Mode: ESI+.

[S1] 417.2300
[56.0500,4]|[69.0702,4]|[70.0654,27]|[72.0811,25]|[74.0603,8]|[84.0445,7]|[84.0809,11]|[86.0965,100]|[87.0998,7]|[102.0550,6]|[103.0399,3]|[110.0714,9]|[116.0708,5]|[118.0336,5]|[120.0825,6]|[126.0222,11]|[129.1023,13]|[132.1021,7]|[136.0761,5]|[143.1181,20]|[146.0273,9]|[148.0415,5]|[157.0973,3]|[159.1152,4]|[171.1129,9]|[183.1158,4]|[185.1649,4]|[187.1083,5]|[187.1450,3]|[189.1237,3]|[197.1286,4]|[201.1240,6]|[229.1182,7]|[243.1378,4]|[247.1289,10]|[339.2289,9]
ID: Fragments with one fitting formula: 116.0708 C5H10NO2+, 102.0550 C4H8NO2+, 86.0965 C5H12N+, 84.0809 C5H10N+, 84.0445 C4H6NO+, 74.0603 C3H8NO+, 72.0811 C4H10N+, 70.0654 C4H8N+. Formula: undetermined. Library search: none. RT 127 s.

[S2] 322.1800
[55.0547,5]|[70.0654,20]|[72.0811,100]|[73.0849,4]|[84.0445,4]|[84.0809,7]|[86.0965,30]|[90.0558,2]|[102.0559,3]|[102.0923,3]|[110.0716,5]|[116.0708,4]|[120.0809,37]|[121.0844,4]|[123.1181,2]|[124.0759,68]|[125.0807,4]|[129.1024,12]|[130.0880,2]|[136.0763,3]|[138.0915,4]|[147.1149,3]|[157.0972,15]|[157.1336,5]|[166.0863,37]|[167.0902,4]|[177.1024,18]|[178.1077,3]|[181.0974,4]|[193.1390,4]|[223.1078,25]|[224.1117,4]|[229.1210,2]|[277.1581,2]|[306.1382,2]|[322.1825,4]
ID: Fragments with one fitting formula: 120.0809 C8H10N+, 86.0965 C5H12N+, 84.0809 C5H10N+, 72.0811 C4H10N+, 70.0654 C4H8N+. Formula: undetermined. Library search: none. RT 124 s.

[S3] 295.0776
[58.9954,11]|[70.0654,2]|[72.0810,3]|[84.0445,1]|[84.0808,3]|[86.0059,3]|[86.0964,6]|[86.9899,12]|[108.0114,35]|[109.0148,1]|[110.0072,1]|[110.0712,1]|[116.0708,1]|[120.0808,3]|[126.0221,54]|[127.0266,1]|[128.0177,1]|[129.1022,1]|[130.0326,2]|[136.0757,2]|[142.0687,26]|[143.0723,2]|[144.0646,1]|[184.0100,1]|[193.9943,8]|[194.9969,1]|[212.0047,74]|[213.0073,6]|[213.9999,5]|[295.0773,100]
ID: Fragment formulas: 212.0047 C5H10NO4S2+, 126.0221 C2H8NO3S+, 108.0114 C2H6NO2S+. Ion C10H19N2O4S2+, likely [M+H]+ of C10H18N2O4S2; structure open. Likely class: Carboxylic acids and derivatives. RT 122 s.
Chance of each structure for C10H18N2O4S2 [M+H]+: CCC(C)C1=NC(C(=O)NCCS(=O)(=O)O)CS1 0.48; something else 0.52

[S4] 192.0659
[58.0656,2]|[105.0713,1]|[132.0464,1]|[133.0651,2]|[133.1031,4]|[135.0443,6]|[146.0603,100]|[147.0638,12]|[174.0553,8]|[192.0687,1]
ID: Mass differences fit CH2O2 to 146.0603. Fragments: 174.0553 C10H8NO2+, 146.0603 C9H8NO+, 135.0443 C8H7O2+. [M+H]+ of C10H9NO3, probably (2-oxo-2,3-dihydro-1H-indol-3-yl)acetic acid, O=C(O)CC1C(O)=Nc2ccccc21. Likely class: Indoles and derivatives. RT 127 s.
Chance of each structure for C10H9NO3 [M+H]+: (2-oxo-2,3-dihydro-1H-indol-3-yl)acetic acid, O=C(O)CC1C(O)=Nc2ccccc21 0.77; 4-hydroxy-1,2-dihydroquinoline-2-carboxylic acid, O=C(O)C1C=C(O)c2ccccc2N1 0.03; something else 0.20

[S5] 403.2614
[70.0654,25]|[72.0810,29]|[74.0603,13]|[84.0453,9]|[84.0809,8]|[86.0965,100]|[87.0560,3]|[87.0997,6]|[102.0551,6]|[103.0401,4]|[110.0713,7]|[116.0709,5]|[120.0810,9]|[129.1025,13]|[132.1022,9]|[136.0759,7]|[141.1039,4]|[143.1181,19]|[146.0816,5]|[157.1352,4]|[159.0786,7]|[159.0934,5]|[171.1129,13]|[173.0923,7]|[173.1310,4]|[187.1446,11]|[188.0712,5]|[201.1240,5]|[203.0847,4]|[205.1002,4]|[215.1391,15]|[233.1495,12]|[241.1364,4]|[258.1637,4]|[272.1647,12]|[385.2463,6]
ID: Fragments with one fitting formula: 120.0810 C8H10N+, 102.0551 C4H8NO2+, 86.0965 C5H12N+, 84.0809 C5H10N+, 84.0453 C4H6NO+, 74.0603 C3H8NO+, 72.0810 C4H10N+, 70.0654 C4H8N+. Candidate ion formulas, none certain: C23H35N2O4+ (93% of fragment height). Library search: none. RT 122 s.

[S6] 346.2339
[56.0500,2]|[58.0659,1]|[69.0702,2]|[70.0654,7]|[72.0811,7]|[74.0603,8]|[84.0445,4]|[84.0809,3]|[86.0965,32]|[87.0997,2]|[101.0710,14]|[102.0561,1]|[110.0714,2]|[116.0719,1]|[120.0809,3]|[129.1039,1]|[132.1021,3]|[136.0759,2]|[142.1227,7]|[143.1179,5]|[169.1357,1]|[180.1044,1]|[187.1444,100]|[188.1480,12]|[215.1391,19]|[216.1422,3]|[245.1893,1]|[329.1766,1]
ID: Fragments: 215.1391 C10H19N2O3+, 187.1444 C9H19N2O2+, 101.0710 C4H9N2O+, 86.0965 C5H12N+. [M+H]+ of C16H31N3O5; a weak lead is Thr-Leu-Ile, CCC(C)C(NC(=O)C(CC(C)C)NC(=O)C(N)C(C)O)C(=O)O or something close to it. Likely class: Polypeptides. RT 129 s.
Chance of each structure for C16H31N3O5 [M+H]+: Thr-Ile-Ile, CCC(C)C(NC(=O)C(NC(=O)C(N)C(C)O)C(C)CC)C(=O)O 0.13; Thr-Ile-Leu, CCC(C)C(NC(=O)C(N)C(C)O)C(=O)NC(CC(C)C)C(=O)O 0.07; Thr-Leu-Ile, CCC(C)C(NC(=O)C(CC(C)C)NC(=O)C(N)C(C)O)C(=O)O 0.05; something else 0.75

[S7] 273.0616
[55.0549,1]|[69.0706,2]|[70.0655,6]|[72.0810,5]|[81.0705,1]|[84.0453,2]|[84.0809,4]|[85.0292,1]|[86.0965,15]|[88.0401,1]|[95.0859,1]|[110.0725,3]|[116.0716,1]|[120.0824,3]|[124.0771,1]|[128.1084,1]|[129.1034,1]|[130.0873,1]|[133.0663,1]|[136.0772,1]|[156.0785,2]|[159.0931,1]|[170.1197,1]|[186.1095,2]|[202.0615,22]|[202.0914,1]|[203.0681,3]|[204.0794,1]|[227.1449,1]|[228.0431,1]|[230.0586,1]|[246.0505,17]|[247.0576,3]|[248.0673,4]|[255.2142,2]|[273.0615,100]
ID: Mass differences fit HCN to 246.0505. Ion C12H9N4O4+, likely [M+H]+ of C12H8N4O4; structure open. Likely class: Pteridines and derivatives. RT 129 s.
Chance of each structure for C12H8N4O4 [M+H]+: 5-methyl-[1,3]benzodioxolo[5,6-g]pteridine-7,9-dione, Cn1c2nc(=O)[nH]c(=O)c-2nc2cc3c(cc21)OCO3 0.10; 7-methyl-2,4-dioxo-1H-benzo[g]pteridine-8-carboxylic acid, Cc1cc2nc3c(=O)[nH]c(=O)[nH]c3nc2cc1C(=O)O 0.08; 8-methyl-2,4-dioxo-1H-benzo[g]pteridine-7-carboxylic acid, Cc1cc2nc3[nH]c(=O)[nH]c(=O)c3nc2cc1C(=O)O 0.07; something else 0.75

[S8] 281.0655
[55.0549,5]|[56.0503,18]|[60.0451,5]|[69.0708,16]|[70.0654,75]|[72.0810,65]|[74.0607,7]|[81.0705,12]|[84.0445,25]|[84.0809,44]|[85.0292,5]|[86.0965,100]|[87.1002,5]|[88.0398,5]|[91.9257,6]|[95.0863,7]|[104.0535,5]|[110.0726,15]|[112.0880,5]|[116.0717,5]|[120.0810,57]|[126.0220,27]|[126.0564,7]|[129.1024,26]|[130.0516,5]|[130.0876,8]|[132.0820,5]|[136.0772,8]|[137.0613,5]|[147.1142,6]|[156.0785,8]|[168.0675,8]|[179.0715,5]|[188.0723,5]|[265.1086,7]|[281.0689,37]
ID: Best ion formula, uncertain: C12H10N4NaO3+. This ion alone may not settle the call. RT 121 s.

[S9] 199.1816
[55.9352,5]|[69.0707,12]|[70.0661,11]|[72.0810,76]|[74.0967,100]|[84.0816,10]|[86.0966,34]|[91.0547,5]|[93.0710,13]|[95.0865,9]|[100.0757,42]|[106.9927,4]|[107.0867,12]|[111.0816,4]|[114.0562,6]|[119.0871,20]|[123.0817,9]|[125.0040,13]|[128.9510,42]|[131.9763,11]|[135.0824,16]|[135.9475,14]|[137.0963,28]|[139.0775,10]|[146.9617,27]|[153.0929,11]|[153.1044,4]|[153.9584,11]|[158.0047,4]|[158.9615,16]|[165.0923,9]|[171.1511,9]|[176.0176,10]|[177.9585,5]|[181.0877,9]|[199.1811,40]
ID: Ion C11H23N2O+, likely [M+H]+ of C11H22N2O; structure open. This scan alone may not settle the call. RT 126 s.
Chance of each structure for C11H22N2O [M+H]+: 3-cyclohexyl-1,1-diethylurea, CCN(CC)C(=O)NC1CCCCC1 0.20; something else 0.80

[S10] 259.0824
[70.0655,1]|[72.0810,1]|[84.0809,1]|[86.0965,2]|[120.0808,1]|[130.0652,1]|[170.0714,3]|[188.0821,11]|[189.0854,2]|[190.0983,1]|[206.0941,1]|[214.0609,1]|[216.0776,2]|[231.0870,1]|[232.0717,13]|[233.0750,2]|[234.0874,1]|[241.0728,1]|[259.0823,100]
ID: Mass differences fit HCN to 232.0717, HNCO to 216.0776. Ion C12H11N4O3+, likely [M+H]+ of C12H10N4O3; structure open. Likely class: Pteridines and derivatives. RT 121 s.
Chance of each structure for C12H10N4O3 [M+H]+: 11-hydroxylumichrome, Cc1cc2nc3[nH]c(=O)[nH]c(=O)c3nc2cc1CO 0.17; 8-methoxy-7-methyl-1H-benzo[g]pteridine-2,4-dione, COc1cc2nc3[nH]c(=O)[nH]c(=O)c3nc2cc1C 0.04; 8-(hydroxymethyl)-7-methyl-1H-benzo[g]pteridine-2,4-dione, Cc1cc2nc3c(=O)[nH]c(=O)nc-3[nH]c2cc1CO (in silico) 0.03; something else 0.76

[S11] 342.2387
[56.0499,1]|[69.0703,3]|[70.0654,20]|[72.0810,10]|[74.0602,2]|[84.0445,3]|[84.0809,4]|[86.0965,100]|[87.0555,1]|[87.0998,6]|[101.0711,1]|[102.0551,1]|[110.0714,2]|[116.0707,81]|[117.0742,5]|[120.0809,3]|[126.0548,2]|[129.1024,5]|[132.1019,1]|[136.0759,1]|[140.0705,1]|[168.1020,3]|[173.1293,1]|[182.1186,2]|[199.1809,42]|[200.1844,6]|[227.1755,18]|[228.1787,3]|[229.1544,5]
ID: Main product ions: 227.1755 C12H23N2O2+, 199.1809 C11H23N2O+, 116.0707 C5H10NO2+, 86.0965 C5H12N+, 72.0810 C4H10N+, 70.0654 C4H8N+. [M+H]+ of C17H31N3O4; a weak lead is Ile-Ile-Pro, CCC(C)C(N)C(=O)NC(C(=O)N1CCCC1C(=O)O)C(C)CC or something close to it. Likely class: Carboxylic acids and derivatives. RT 123 s.
Chance of each structure for C17H31N3O4 [M+H]+: Ile-Ile-Pro, CCC(C)C(N)C(=O)NC(C(=O)N1CCCC1C(=O)O)C(C)CC 0.25; Ile-Leu-Pro, CCC(C)C(N)C(=O)NC(CC(C)C)C(=O)N1CCCC1C(=O)O 0.08; Leu-Ile-Pro, CCC(C)C(NC(=O)C(N)CC(C)C)C(=O)N1CCCC1C(=O)O 0.05; Leu-Leu-Pro, CC(C)CC(N)C(=O)NC(CC(C)C)C(=O)N1CCCC1C(=O)O 0.05; something else 0.57

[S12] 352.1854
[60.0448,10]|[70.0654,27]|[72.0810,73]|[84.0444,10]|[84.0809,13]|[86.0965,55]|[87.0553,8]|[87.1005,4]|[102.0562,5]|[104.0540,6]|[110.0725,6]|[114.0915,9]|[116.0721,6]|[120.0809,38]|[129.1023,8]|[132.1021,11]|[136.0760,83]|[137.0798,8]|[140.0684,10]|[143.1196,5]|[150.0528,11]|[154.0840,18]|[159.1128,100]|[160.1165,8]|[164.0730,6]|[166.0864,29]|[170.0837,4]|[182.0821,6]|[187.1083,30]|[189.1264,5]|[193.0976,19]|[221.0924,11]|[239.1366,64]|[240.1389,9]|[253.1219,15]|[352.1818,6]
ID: Fragments: 159.1128 C7H15N2O2+, 136.0760 C8H10NO+, 72.0810 C4H10N+. [M+H]+ of C17H25N3O5; a weak lead is Val-Ser-Phe, CC(C)C(N)C(=O)NC(CO)C(=O)NC(Cc1ccccc1)C(=O)O or something close to it. Likely class: Polypeptides. RT 128 s.
Chance of each structure for C17H25N3O5 [M+H]+: Val-Ser-Phe, CC(C)C(N)C(=O)NC(CO)C(=O)NC(Cc1ccccc1)C(=O)O 0.69; Ser-Val-Phe, CC(C)C(NC(=O)C(N)CO)C(=O)NC(Cc1ccccc1)C(=O)O 0.04; something else 0.27

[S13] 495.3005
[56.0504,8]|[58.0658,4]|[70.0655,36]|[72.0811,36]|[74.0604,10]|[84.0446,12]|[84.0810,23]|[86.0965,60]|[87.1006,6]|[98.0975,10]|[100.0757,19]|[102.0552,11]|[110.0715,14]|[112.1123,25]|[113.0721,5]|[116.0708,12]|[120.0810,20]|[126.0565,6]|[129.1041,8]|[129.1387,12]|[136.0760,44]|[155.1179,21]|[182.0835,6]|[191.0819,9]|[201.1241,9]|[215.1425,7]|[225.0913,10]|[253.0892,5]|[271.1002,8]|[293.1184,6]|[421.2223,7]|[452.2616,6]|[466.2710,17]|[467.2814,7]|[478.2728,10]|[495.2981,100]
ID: Mass differences fit NH3 to 478.2728. Peaks explained: 136.0760 C8H10NO+, 112.1123 C7H14N+, 86.0965 C5H12N+, 84.0810 C5H10N+, 72.0811 C4H10N+, 70.0655 C4H8N+. Ion C28H39N4O4+, likely [M+H]+ of C28H38N4O4; structure open. RT 125 s.
Chance of each structure for C28H38N4O4 [M+H]+: O=C1CC2NCCCNCCCCN(CCCN1)C(=O)CCc1ccc(O)c(c1)Oc1ccc2cc1 (in silico) 0.17; something else 0.83

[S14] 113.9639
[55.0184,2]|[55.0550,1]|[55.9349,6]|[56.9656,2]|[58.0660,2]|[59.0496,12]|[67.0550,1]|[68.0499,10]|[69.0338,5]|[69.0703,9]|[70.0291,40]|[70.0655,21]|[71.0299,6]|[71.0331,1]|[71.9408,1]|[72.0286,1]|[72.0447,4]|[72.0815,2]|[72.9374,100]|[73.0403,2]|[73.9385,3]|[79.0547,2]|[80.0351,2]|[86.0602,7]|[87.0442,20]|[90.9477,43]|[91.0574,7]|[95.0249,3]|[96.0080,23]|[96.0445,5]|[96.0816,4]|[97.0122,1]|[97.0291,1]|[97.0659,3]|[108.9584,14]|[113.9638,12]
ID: Likely iron adduct ion: FeC2H4NO+. RT 127 s.

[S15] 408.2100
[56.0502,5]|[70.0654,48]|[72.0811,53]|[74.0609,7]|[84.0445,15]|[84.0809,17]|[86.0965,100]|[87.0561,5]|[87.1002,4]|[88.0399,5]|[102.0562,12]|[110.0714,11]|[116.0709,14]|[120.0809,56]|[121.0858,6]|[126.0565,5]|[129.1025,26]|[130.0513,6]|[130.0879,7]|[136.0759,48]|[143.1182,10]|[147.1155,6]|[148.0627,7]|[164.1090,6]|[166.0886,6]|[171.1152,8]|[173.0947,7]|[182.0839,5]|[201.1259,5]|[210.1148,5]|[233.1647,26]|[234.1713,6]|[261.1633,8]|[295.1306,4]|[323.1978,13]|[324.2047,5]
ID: Main product ions: 120.0809 C8H10N+, 86.0965 C5H12N+. [M+H]+ of C20H29N3O6; a weak lead is Leu-Phe-Glu, CC(C)CC(N)C(=O)NC(Cc1ccccc1)C(=O)NC(CCC(=O)O)C(=O)O or something close to it. Likely class: Polypeptides. RT 125 s.
Chance of each structure for C20H29N3O6 [M+H]+: Ile-Phe-Glu, CCC(C)C(N)C(=O)NC(Cc1ccccc1)C(=O)NC(CCC(=O)O)C(=O)O 0.17; Leu-Phe-Glu, CC(C)CC(N)C(=O)NC(Cc1ccccc1)C(=O)NC(CCC(=O)O)C(=O)O 0.12; something else 0.71

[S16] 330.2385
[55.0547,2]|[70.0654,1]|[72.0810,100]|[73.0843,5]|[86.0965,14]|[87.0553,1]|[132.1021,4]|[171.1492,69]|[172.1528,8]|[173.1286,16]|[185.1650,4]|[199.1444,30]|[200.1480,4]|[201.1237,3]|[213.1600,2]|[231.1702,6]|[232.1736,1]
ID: Peaks explained: 199.1444 C10H19N2O2+, 171.1492 C9H19N2O+, 72.0810 C4H10N+. Ion C16H32N3O4+, likely [M+H]+ of C16H31N3O4; structure open. RT 129 s.
Chance of each structure for C16H31N3O4 [M+H]+: Val-Val-Leu, CC(C)CC(NC(=O)C(NC(=O)C(N)C(C)C)C(C)C)C(=O)O 0.29; Val-Val-Ile, CCC(C)C(NC(=O)C(NC(=O)C(N)C(C)C)C(C)C)C(=O)O 0.18; something else 0.53

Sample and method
Organism or sample type: Mus musculus
Mass spectrometer: Q Exactive
Time: age 14.5 weeks
Material: feces
Health: obstructive sleep apnea model
Medium: high-fat diet
Method: RPLC positive mode Q Exactive
Genotype: Ldlr knockout
Treatment: intermittent hypoxia and hypercapnia
Dataset: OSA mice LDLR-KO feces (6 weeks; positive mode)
